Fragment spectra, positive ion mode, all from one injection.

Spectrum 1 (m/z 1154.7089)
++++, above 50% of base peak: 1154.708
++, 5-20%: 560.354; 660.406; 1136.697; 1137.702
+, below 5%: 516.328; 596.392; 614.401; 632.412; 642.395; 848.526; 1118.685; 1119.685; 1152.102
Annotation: Ion formula probably C63H100N3O16+. This scan alone may not settle the call. Elutes at 4.9 min.

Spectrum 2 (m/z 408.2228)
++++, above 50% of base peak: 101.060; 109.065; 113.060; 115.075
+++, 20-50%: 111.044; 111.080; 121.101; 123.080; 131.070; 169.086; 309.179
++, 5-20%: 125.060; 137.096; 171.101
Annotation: Ion formula probably C18H34NO9+. Elutes at 4.6 min.
Assigned peaks: 171.101: C9H15O3+ | 169.086: C9H13O3+ | 137.096: C9H13O+ | 131.070: C6H11O3+ | 125.060: C7H9O2+ | 123.080: C8H11O+ | 121.101: C9H13+ | 115.075: C6H11O2+ | 113.060: C6H9O2+ | 111.080: C7H11O+ | 111.044: C6H7O2+ | 109.065: C7H9O+ | 101.060: C5H9O2+

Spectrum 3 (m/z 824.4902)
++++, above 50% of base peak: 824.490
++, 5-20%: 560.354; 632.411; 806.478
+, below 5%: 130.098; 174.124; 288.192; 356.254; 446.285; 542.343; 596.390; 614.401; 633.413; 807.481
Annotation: Neutral losses: H2O to 806.478. By mass alone: 174.124 C7H16N3O2+, 130.098 C5H12N3O+. No confident formula. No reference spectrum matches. Elutes at 3.3 min.

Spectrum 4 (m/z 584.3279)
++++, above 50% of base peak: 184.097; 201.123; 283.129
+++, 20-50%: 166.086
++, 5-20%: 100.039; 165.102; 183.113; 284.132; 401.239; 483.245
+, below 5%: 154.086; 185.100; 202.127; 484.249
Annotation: Likely formula C27H45N5O9 ([M+H]+, ion C27H46N5O9+). Elutes at 3.1 min.
Assigned peaks: 483.245: C22H35N4O8+ | 401.239: C18H33N4O6+ | 283.129: C13H19N2O5+ | 201.123: C9H17N2O3+ | 184.097: C9H14NO3+ | 183.113: C9H15N2O2+ | 166.086: C9H12NO2+ | 165.102: C9H13N2O+ | 100.039: C4H6NO2+

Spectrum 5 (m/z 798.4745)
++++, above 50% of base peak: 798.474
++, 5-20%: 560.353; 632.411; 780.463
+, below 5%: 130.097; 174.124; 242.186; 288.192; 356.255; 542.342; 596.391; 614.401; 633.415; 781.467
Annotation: Neutral losses: H2O to 780.463. By mass alone: 174.124 C7H16N3O2+, 130.097 C5H12N3O+. No confident formula. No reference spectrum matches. Elutes at 2.9 min.

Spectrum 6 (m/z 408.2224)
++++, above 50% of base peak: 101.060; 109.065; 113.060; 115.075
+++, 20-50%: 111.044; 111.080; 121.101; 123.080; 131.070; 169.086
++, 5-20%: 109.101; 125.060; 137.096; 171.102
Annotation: Likely formula C18H30O9 ([M+NH4]+, ion C18H34NO9+). Elutes at 4.7 min.
Assigned peaks: 171.102: C9H15O3+ | 169.086: C9H13O3+ | 137.096: C9H13O+ | 131.070: C6H11O3+ | 125.060: C7H9O2+ | 123.080: C8H11O+ | 121.101: C9H13+ | 115.075: C6H11O2+ | 113.060: C6H9O2+ | 111.080: C7H11O+ | 111.044: C6H7O2+ | 109.101: C8H13+ | 109.065: C7H9O+ | 101.060: C5H9O2+

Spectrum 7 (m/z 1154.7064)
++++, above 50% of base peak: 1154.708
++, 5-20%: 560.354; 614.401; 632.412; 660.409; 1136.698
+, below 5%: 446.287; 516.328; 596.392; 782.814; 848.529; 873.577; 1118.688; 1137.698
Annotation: Ion formula probably C63H100N3O16+. This scan alone may not settle the call. Elutes at 4.8 min.
Assigned peaks: 1154.708: C63H100N3O16+ (precursor) | 1136.698: C63H98N3O15+ | 1118.688: C63H96N3O14+

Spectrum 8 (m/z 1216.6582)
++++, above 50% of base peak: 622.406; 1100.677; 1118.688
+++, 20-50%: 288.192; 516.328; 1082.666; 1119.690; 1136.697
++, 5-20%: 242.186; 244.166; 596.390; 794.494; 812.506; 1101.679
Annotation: Ion formula probably C63H98N3O18S+. Another ion of the same compound would help confirm this. Elutes at 4.8 min.
Assigned peaks: 1136.697: C63H98N3O15+ | 1118.688: C63H96N3O14+ | 288.192: C13H26N3O4+ | 244.166: C11H22N3O3+ | 242.186: C12H24N3O2+

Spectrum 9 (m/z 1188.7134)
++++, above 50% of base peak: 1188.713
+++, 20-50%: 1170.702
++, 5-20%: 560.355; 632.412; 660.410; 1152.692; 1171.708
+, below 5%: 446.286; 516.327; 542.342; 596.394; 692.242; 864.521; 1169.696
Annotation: Neutral losses: H2O to 1170.702, 2 H2O to 1152.692. No confident formula. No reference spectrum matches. Elutes at 4.5 min.

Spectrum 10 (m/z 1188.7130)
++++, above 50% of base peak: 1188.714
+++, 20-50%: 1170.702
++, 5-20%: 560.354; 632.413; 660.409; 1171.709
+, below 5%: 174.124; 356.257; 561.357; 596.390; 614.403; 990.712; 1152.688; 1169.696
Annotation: Neutral losses: H2O to 1170.702, 2 H2O to 1152.688. No confident formula. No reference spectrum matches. Elutes at 4.7 min.

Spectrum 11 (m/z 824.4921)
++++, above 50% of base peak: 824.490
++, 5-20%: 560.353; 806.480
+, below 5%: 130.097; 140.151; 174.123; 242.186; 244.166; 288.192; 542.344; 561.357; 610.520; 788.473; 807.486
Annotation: Neutral losses: H2O to 806.480, 2 H2O to 788.473. By mass alone: 174.123 C7H16N3O2+, 130.097 C5H12N3O+. No confident formula. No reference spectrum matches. Elutes at 3.0 min.

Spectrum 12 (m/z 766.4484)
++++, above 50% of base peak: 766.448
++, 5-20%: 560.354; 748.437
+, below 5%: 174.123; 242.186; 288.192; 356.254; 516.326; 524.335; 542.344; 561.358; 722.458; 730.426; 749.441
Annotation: Neutral losses: H2O to 748.437, 2 H2O to 730.426, CO2 to 722.458. By mass alone: 174.123 C7H16N3O2+. No confident formula. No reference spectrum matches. Elutes at 3.4 min.

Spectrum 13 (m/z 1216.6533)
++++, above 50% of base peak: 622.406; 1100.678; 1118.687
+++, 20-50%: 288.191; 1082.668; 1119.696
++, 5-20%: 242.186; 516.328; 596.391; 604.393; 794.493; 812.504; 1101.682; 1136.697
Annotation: Ion formula probably C63H98N3O18S+. Another ion of the same compound would help confirm this. Elutes at 4.8 min.
Assigned peaks: 1136.697: C63H98N3O15+ | 1119.696: C63H97N3O14+• | 1118.687: C63H96N3O14+ | 1100.678: C60H98N3O13S+ | 1082.668: C60H96N3O12S+ | 288.191: C13H26N3O4+ | 242.186: C12H24N3O2+

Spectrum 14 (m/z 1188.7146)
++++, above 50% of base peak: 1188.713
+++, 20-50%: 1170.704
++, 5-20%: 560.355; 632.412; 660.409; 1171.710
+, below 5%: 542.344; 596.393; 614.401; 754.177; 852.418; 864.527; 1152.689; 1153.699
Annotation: Neutral losses: H2O to 1170.704. No confident formula. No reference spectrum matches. Elutes at 4.3 min.

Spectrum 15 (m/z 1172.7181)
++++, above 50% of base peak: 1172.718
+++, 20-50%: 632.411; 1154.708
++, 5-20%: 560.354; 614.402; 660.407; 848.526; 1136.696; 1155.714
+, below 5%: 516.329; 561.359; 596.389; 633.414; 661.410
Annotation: Neutral losses: H2O to 1154.708, 2 H2O to 1136.696. No confident formula. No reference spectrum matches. Elutes at 4.7 min.

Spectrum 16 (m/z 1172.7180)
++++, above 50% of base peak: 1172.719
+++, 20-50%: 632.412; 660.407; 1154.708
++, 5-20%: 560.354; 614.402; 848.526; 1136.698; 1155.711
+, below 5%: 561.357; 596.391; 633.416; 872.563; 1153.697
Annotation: Neutral losses: H2O to 1154.708, 2 H2O to 1136.698. No confident formula. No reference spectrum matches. Elutes at 4.8 min.

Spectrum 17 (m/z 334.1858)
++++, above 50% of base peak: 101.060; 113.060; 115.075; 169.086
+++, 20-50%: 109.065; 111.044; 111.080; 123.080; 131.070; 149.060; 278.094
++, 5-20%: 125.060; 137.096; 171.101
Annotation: Likely formula C15H24O7 ([M+NH4]+, ion C15H28NO7+). Elutes at 4.4 min.
Assigned peaks: 171.101: C9H15O3+ | 169.086: C9H13O3+ | 149.060: C9H9O2+ | 137.096: C9H13O+ | 131.070: C6H11O3+ | 125.060: C7H9O2+ | 123.080: C8H11O+ | 115.075: C6H11O2+ | 113.060: C6H9O2+ | 111.080: C7H11O+ | 111.044: C6H7O2+ | 109.065: C7H9O+ | 101.060: C5H9O2+

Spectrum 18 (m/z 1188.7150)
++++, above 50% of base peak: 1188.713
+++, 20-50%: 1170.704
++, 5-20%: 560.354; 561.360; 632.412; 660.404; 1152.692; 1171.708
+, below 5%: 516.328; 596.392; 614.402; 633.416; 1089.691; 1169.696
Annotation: Neutral losses: H2O to 1170.704, 2 H2O to 1152.692. No confident formula. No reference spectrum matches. Elutes at 4.9 min.

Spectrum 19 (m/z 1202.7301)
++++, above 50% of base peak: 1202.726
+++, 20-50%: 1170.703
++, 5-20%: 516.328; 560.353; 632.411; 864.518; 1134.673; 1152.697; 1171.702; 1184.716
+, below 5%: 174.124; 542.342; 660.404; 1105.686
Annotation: Neutral losses: CH4O to 1170.703. By mass alone: 174.124 C7H16N3O2+. No confident formula. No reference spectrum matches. Elutes at 4.8 min.

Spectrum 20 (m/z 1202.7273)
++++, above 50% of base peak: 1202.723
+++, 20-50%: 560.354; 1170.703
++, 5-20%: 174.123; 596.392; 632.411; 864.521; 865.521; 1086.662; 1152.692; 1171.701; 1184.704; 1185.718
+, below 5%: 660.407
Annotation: Neutral losses: CH4O to 1170.703. By mass alone: 174.123 C7H16N3O2+. No confident formula. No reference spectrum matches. Elutes at 4.7 min.

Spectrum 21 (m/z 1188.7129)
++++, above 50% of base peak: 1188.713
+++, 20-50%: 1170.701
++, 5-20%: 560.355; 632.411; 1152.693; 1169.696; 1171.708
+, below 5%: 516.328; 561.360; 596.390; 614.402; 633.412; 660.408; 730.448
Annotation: Neutral losses: H2O to 1170.701, 2 H2O to 1152.693. No confident formula. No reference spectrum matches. Elutes at 4.8 min.

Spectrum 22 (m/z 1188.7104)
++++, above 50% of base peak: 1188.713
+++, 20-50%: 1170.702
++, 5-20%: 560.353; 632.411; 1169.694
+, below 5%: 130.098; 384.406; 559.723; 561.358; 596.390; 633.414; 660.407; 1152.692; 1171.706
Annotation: Neutral losses: H2O to 1170.702, 2 H2O to 1152.692. By mass alone: 130.098 C5H12N3O+. No confident formula. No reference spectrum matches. Elutes at 4.8 min.

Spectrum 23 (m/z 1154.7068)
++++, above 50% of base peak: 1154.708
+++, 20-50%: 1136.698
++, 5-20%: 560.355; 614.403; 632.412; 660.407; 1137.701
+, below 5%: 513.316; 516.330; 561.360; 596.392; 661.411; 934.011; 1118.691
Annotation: Ion formula probably C63H100N3O16+. Elutes at 4.9 min.

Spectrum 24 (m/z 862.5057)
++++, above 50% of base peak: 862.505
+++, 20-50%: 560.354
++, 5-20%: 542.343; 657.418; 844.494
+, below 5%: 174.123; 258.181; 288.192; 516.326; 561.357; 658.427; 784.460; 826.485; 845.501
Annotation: Neutral losses: H2O to 844.494. By mass alone: 174.123 C7H16N3O2+. No confident formula. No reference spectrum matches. Elutes at 3.7 min.

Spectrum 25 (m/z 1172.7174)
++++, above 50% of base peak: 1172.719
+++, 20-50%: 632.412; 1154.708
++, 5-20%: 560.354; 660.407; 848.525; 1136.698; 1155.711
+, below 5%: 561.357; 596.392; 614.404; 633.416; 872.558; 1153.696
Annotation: Ion formula probably C63H102N3O17+. Another ion of the same compound would help confirm this. Elutes at 4.9 min.
Assigned peaks: 1172.719: C63H102N3O17+ (precursor) | 1154.708: C63H100N3O16+ | 1136.698: C63H98N3O15+ | 872.558: C42H82NO17+ | 848.525: C45H74N3O12+ | 660.407: C32H58N3O11+

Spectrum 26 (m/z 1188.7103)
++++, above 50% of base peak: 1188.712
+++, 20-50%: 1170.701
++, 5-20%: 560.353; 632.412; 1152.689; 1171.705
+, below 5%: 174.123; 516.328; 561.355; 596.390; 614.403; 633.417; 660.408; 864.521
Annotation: Neutral losses: H2O to 1170.701, 2 H2O to 1152.689. By mass alone: 174.123 C7H16N3O2+. No confident formula. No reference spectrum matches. Elutes at 4.6 min.

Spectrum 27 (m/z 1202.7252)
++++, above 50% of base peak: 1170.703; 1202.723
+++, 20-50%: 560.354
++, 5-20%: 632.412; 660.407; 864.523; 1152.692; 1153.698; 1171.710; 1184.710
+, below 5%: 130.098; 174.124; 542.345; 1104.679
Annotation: By mass alone: 174.124 C7H16N3O2+, 130.098 C5H12N3O+. No confident formula. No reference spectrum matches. Elutes at 4.8 min.

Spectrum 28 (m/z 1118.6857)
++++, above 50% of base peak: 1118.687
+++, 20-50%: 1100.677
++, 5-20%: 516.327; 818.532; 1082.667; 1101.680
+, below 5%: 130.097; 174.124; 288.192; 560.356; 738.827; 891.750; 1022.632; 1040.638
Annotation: Neutral losses: H2O to 1100.677, 2 H2O to 1082.667. By mass alone: 130.097 C5H12N3O+. No confident formula. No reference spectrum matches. Elutes at 4.7 min.

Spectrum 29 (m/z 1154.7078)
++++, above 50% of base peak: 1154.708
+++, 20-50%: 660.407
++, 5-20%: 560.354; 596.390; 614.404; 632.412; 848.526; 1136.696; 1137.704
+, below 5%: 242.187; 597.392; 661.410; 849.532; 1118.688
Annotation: Neutral losses: H2O to 1136.696, 2 H2O to 1118.688. No confident formula. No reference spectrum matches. Elutes at 4.7 min.

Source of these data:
Organism or sample type: Streptomyces sp.
Mass spectrometer: Q Exactive
Study design: Culture extracts of about 100 Streptomyces strains grown on ISP-2 agar medium were profiled by untargeted LC-MS/MS to expand public MS/MS data on actinomycete natural products. The design is a survey of many strains, with no treatment comparison.
Extract: methanol
Material: culture extract
Time: 14 days
Method: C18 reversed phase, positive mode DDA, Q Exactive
Medium: ISP-2 agar
Dataset: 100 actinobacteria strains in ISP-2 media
